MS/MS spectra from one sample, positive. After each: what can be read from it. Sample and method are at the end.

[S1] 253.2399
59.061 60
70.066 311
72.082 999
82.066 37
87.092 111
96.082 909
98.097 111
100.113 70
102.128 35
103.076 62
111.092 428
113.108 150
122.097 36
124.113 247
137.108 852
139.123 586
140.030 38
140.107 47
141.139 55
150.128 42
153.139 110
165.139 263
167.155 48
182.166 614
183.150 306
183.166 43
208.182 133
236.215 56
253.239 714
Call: Tentative composition C14H29N4+. This ion alone may not settle the call. Retention 13 s.
Peak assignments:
  m/z 253.239 C14H29N4+ (precursor)
  m/z 236.215 C14H26N3+ (NH3 lost)
  m/z 208.182 C12H22N3+ (C2H7N lost)
  m/z 182.166 C10H20N3+ (C4H9N lost)
  m/z 167.155 C10H19N2+ (C4H10N2 lost)
  m/z 165.139 C10H17N2+ (C4H12N2 lost)
  m/z 153.139 C9H17N2+
  m/z 150.128 C10H16N+
  m/z 141.139 C8H17N2+
  m/z 139.123 C8H15N2+
  m/z 137.108 C8H13N2+
  m/z 124.113 C8H14N+
  m/z 113.108 C6H13N2+
  m/z 111.092 C6H11N2+
  m/z 100.113 C6H14N+
  m/z 98.097 C6H12N+
  m/z 96.082 C6H10N+
  m/z 87.092 C4H11N2+
  m/z 72.082 C4H10N+
  m/z 70.066 C4H8N+
  m/z 59.061 C2H7N2+

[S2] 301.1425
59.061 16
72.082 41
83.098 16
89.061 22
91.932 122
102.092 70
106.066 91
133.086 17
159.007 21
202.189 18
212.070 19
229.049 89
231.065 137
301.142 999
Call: By mass alone: 106.066 C7H8N+, 89.061 C4H9O2+, 72.082 C4H10N+, 59.061 C2H7N2+. Commonly read as 89.061 (polyethylene glycol unit), though other structures fit. Retention 20 s.

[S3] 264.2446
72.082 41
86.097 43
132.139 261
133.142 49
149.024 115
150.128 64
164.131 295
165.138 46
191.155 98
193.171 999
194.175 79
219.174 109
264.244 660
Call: Tentative formulas, best first: C16H30N3+ 0.57. The first would be C16H29N3 as [M+H]+. Assuming C16H30N3+: fragment formulas: 193.171 C12H21N2+, 191.155 C12H19N2+, 150.128 C10H16N+, 86.097 C5H12N+, 72.082 C4H10N+. Retention 21 s.

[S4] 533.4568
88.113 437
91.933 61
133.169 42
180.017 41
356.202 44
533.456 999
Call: Composition C32H62NaO4+; not identified further. This ion alone may not settle the call. Retention 15 s.

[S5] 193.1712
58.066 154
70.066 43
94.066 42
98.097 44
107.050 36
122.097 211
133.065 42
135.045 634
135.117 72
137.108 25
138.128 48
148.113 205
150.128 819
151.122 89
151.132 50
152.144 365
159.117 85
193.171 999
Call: Tentative composition C12H21N2+. Retention 14 s.
Peak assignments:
  m/z 193.171 C12H21N2+ (precursor)
  m/z 152.144 C10H18N+ (C2H3N lost)
  m/z 150.128 C10H16N+ (C2H5N lost)
  m/z 148.113 C10H14N+ (C2H7N lost)
  m/z 138.128 C9H16N+ (C3H5N lost)
  m/z 135.117 C10H15+ (C2H6N2 lost)
  m/z 122.097 C8H12N+ (C4H9N lost)
  m/z 98.097 C6H12N+ (C6H9N lost)
  m/z 94.066 C6H8N+ (C6H13N lost)
  m/z 70.066 C4H8N+
  m/z 58.066 C3H8N+

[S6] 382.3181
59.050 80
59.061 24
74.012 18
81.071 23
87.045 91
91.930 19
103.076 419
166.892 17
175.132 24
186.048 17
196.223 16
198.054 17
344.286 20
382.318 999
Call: By mass alone: 87.045 C4H7O2+, 81.071 C6H9+, 59.061 C2H7N2+, 59.050 C3H7O+. Tentative formulas, best first: C20H40N5O2+ 0.31. Retention 18 s.

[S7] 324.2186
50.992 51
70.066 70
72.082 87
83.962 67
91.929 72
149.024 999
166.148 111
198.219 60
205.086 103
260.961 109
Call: Ion C18H30NO4+, likely [M+NH4]+ of C18H26O4; structure open. Likely class: Benzene and substituted derivatives. A better scan would help confirm this. Retention 22 s.
Candidates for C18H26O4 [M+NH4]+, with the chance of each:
  Dipentyl phthalate, CCCCCOC(=O)c1ccccc1C(=O)OCCCCC (0.07)
  1-O-hexyl 2-O-(2-methylpropyl) benzene-1,2-dicarboxylate, CCCCCCOC(=O)c1ccccc1C(=O)OCC(C)C (0.03)
  1-O-butyl 2-O-hexyl benzene-1,2-dicarboxylate, CCCCCCOC(=O)c1ccccc1C(=O)OCCCC (0.03)
  not listed (0.87)
Peak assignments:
  m/z 149.024 C8H5O3+

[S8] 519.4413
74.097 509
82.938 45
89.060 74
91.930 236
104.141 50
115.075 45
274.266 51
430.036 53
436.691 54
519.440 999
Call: Tentative composition C31H60NaO4+. This ion alone may not settle the call. Retention 23 s.

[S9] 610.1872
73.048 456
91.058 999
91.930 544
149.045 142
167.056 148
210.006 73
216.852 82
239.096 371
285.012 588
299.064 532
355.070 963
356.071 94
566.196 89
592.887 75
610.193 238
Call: Likely siloxane background ion. Retention 14 s.

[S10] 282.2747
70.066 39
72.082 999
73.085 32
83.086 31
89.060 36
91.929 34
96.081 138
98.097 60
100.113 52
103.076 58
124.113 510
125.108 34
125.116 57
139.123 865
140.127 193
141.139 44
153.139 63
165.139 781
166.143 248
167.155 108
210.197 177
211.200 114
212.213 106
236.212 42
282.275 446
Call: By mass alone: 72.082 C4H10N+. Retention 16 s.

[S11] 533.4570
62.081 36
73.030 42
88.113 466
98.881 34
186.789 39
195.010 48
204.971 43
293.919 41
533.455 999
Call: Composition C32H62NaO4+; not identified further. This ion alone may not settle the call. Retention 24 s.

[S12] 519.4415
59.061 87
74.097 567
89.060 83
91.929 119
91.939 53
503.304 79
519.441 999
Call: Tentative composition C31H60NaO4+. This ion alone may not settle the call. Retention 15 s.

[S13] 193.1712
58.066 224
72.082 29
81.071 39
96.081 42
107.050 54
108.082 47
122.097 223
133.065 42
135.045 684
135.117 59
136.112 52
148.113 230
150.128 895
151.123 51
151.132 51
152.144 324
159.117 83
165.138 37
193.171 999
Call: Tentative composition C12H21N2+. Retention 24 s.
Peak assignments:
  m/z 193.171 C12H21N2+ (precursor)
  m/z 152.144 C10H18N+ (C2H3N lost)
  m/z 150.128 C10H16N+ (C2H5N lost)
  m/z 148.113 C10H14N+ (C2H7N lost)
  m/z 136.112 C9H14N+ (C3H7N lost)
  m/z 135.117 C10H15+ (C2H6N2 lost)
  m/z 122.097 C8H12N+ (C4H9N lost)
  m/z 108.082 C7H10N+ (C5H11N lost)
  m/z 96.081 C6H10N+ (C6H11N lost)
  m/z 81.071 C6H9+
  m/z 58.066 C3H8N+

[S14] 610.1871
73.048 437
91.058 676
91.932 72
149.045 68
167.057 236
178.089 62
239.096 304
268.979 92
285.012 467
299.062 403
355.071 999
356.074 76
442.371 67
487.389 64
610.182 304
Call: Likely siloxane background ion. Retention 23 s.

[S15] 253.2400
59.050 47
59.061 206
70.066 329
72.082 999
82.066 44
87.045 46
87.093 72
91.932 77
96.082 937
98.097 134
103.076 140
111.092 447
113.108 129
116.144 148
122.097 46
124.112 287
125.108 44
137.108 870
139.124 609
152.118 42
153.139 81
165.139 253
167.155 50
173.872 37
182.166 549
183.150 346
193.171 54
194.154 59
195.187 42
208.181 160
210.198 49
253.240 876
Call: Tentative composition C14H29N4+. This ion alone may not settle the call. Retention 24 s.
Peak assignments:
  m/z 253.240 C14H29N4+ (precursor)
  m/z 210.198 C12H24N3+ (C2H5N lost)
  m/z 208.181 C12H22N3+ (C2H7N lost)
  m/z 195.187 C12H23N2+ (C2H6N2 lost)
  m/z 193.171 C12H21N2+ (C2H8N2 lost)
  m/z 182.166 C10H20N3+ (C4H9N lost)
  m/z 167.155 C10H19N2+ (C4H10N2 lost)
  m/z 165.139 C10H17N2+ (C4H12N2 lost)
  m/z 153.139 C9H17N2+
  m/z 152.118 C8H14N3+
  m/z 139.124 C8H15N2+
  m/z 137.108 C8H13N2+
  m/z 125.108 C7H13N2+
  m/z 124.112 C8H14N+
  m/z 122.097 C8H12N+
  m/z 116.144 C7H18N+
  m/z 113.108 C6H13N2+
  m/z 111.092 C6H11N2+
  m/z 98.097 C6H12N+
  m/z 96.082 C6H10N+
  m/z 87.093 C4H11N2+
  m/z 82.066 C5H8N+
  m/z 72.082 C4H10N+
  m/z 70.066 C4H8N+
  m/z 59.061 C2H7N2+

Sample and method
Source: Homo sapiens
MS platform: Q-Exactive
Preparation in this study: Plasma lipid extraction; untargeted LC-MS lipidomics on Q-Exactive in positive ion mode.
Method: positive mode LC-MS, Q-Exactive
Clinical group: normal control
Material: plasma
Dataset: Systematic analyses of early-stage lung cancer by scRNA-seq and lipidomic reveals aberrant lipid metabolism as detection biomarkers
